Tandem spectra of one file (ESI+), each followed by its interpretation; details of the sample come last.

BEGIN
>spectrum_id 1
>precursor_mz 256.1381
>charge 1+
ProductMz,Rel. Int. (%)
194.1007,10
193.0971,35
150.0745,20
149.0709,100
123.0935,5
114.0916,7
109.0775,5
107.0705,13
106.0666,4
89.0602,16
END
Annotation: Best ion formula, uncertain: C12H19N2O4+. The selected precursor is its M+1 isotope peak. (p = 0.73). Elutes at 0.8 min.

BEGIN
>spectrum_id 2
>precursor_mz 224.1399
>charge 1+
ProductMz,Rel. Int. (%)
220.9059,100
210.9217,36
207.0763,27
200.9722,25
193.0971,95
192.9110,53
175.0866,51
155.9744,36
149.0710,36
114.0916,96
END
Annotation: C11H18N3O2+; most likely C11H17N3O2 as [M+H]+. No structure assigned. Some main peaks are unassigned, so the spectrum may be mixed. Elutes at 1.1 min.

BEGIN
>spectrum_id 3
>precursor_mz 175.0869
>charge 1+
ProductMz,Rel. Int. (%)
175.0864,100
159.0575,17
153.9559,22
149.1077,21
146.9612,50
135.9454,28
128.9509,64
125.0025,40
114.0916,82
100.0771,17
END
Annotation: Best ion formula, uncertain: C10H11N2O+. Possibly formed in the source. Some main peaks are unassigned, so the spectrum may be mixed. Elutes at 1.2 min.

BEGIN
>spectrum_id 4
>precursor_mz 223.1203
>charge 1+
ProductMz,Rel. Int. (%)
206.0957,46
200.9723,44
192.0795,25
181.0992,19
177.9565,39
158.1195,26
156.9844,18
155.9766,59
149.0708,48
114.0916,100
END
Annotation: Best ion formula, uncertain: C10H15N4O2+. Some main peaks are unassigned, so the spectrum may be mixed. Elutes at 1.3 min.

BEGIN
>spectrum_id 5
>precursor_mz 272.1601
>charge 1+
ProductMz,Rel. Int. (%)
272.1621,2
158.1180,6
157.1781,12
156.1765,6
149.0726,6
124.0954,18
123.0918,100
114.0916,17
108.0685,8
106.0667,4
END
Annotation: Best ion formula, uncertain: C15H19N4O+. The selected precursor is its M+1 isotope peak. (p = 0.72). Elutes at 1.4 min.

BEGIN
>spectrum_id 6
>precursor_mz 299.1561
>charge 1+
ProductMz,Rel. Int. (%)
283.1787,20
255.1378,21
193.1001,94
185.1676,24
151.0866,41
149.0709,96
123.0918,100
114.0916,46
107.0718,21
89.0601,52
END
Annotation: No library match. No confident formula. By mass alone: 123.0918 C7H11N2+, 89.0601 C4H9O2+. Elutes at 1.4 min.

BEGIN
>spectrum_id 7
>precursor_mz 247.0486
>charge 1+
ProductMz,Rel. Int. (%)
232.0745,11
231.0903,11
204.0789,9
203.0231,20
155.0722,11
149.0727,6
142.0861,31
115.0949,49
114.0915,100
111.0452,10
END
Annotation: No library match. No confident formula. By mass alone: 111.0452 C6H7O2+. Elutes at 1.6 min.

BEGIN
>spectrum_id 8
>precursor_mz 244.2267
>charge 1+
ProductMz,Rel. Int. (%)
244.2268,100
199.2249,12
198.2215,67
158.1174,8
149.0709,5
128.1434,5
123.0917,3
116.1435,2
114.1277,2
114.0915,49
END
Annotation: C14H30NO2+; most likely C14H29NO2 as [M+H]+. No structure assigned. Likely class: Carboxylic acids and derivatives. A better scan would help confirm this. (p = 0.83). Elutes at 2.9 min.
Peaks:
m/z 114.0915 C6H12NO+
m/z 128.1434 C8H18N+
m/z 158.1174 C8H16NO2+ (C6H14 lost)
m/z 198.2215 C13H28N+ (CH2O2 lost)
m/z 244.2268 precursor

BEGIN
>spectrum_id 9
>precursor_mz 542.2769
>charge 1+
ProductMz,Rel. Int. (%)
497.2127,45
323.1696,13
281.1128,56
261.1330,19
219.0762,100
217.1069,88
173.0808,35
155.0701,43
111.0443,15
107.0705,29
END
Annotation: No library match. No confident formula. By mass alone: 107.0705 C4H11O3+. Elutes at 4.0 min.

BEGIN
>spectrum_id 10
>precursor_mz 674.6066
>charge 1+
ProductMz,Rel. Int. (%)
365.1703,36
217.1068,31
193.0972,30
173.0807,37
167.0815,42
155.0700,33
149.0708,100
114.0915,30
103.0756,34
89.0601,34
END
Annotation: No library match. No confident formula. By mass alone: 89.0601 C4H9O2+. Elutes at 4.6 min.

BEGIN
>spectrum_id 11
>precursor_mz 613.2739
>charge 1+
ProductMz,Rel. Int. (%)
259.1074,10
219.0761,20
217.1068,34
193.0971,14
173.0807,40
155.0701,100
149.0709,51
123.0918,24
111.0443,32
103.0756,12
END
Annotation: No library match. No confident formula. By mass alone: 123.0918 C7H11N2+. Elutes at 5.8 min.

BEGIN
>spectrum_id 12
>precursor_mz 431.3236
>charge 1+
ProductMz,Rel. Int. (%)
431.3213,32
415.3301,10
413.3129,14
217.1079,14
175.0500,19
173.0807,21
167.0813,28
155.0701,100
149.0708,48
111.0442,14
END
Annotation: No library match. Ranked ion formulas (unconfirmed): C21H43N4O5+, score 0.40. Neutral losses: H2O to 413.3129. Elutes at 8.3 min.

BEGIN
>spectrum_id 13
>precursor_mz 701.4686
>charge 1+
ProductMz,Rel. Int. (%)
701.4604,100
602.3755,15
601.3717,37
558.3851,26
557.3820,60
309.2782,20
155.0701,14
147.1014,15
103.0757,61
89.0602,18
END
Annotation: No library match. No confident formula. By mass alone: 89.0602 C4H9O2+. Elutes at 8.5 min.

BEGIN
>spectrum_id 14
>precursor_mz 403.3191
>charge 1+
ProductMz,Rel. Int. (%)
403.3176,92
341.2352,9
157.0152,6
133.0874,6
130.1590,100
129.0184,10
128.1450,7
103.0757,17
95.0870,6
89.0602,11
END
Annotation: Best ion formula, uncertain: C21H43N2O5+. This spectrum alone may not be enough to confirm it. (p = 0.60). Elutes at 9.0 min.
Peaks:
m/z 103.0757 C5H11O2+
m/z 129.0184 C5H5O4+
m/z 130.1590 C8H20N+
m/z 403.3176 precursor

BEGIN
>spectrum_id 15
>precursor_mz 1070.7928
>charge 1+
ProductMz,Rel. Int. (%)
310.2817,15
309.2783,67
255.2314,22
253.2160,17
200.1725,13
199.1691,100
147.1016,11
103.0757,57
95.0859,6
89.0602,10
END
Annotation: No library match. No confident formula. By mass alone: 95.0859 C7H11+, 89.0602 C4H9O2+. Elutes at 10.0 min.

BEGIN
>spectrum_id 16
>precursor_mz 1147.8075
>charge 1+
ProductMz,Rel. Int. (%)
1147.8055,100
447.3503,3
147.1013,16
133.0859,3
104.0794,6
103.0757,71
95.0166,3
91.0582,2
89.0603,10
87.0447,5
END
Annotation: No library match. No confident formula. By mass alone: 89.0603 C4H9O2+, 87.0447 C4H7O2+. Elutes at 10.3 min.

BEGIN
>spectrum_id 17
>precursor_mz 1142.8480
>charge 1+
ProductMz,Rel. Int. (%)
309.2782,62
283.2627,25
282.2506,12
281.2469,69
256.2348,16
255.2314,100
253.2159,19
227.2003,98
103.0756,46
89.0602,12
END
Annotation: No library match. No confident formula. By mass alone: 89.0602 C4H9O2+. Elutes at 10.3 min.

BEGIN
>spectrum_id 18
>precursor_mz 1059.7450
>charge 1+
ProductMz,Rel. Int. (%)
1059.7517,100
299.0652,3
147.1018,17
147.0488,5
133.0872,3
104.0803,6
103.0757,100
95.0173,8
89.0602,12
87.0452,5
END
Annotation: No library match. No confident formula. By mass alone: 89.0602 C4H9O2+, 87.0452 C4H7O2+. Elutes at 10.4 min.

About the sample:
Species: Homo sapiens
Acquired on: Q Exactive
Study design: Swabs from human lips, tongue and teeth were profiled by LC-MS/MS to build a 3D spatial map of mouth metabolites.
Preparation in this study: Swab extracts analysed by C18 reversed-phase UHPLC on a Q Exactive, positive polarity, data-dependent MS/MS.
This injection: method: C18 RP-UHPLC, Q Exactive, positive mode; material: mouth swab
Dataset: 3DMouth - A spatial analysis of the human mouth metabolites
